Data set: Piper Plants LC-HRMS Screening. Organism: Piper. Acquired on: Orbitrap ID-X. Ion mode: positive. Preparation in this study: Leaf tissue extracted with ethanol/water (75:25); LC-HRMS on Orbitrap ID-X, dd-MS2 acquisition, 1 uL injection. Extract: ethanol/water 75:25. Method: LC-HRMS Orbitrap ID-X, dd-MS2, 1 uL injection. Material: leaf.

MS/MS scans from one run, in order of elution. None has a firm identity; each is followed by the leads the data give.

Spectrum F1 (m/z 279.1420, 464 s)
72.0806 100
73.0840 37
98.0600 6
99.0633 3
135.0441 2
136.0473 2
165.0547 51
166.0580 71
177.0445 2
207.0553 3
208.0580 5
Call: Small ions: 98.0600 C5H8NO+, 72.0806 C4H10N+.

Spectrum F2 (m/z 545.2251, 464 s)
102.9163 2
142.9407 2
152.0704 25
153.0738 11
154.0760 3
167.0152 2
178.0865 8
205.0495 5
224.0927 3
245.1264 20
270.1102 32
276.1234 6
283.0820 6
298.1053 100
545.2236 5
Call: Ion formula probably C29H32F3N2O5+.
Structure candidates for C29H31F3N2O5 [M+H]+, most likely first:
0.34 COCCN(CCc1ccc(C(F)(F)F)cc1)C(=O)C(C(=O)Nc1ccc(OC)c(OC)c1)c1ccccc1
0.66 not listed

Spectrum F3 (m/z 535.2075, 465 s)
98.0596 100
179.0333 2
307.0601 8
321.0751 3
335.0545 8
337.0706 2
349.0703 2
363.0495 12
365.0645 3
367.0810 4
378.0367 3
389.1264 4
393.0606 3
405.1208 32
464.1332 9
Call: Ion formula probably C29H31N2O8+.

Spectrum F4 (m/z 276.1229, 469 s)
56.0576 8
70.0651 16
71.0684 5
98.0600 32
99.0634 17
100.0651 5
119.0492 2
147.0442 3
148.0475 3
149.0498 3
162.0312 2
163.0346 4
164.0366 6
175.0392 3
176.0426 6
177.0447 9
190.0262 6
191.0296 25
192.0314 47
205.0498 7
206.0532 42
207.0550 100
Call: Ion formula C15H18NO4+; adduct and structure open. This scan alone may not settle the call. Some main peaks are unassigned, so the spectrum may be mixed.

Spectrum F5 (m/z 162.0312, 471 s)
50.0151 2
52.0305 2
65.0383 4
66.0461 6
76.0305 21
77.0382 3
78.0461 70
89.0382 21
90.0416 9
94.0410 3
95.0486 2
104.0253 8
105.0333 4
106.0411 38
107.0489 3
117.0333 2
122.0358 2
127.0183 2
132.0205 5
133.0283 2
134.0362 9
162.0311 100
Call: Precursor loses CO to 134.0362, C3H2O3 to 76.0305. Small ions: 89.0382 C7H5+, 65.0383 C5H5+.

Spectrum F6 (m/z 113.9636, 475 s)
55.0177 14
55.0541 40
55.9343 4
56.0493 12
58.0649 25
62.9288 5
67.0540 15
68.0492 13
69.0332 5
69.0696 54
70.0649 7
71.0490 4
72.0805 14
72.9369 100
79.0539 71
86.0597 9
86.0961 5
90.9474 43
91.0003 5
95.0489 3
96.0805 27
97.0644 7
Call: Not annotated.

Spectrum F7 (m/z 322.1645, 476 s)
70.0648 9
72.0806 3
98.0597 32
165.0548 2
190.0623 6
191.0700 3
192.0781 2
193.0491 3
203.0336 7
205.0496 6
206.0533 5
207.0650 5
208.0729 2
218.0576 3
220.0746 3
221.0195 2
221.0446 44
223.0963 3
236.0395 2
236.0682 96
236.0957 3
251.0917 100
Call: Tentative formulas, best first: C17H24NO5+ 0.85. Small ions: 98.0597 C5H8NO+, 70.0648 C4H8N+.

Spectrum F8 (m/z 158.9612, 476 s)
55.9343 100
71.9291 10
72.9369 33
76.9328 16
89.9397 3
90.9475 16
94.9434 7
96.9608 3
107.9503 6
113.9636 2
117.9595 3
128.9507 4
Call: Likely inorganic or metal-containing ion.
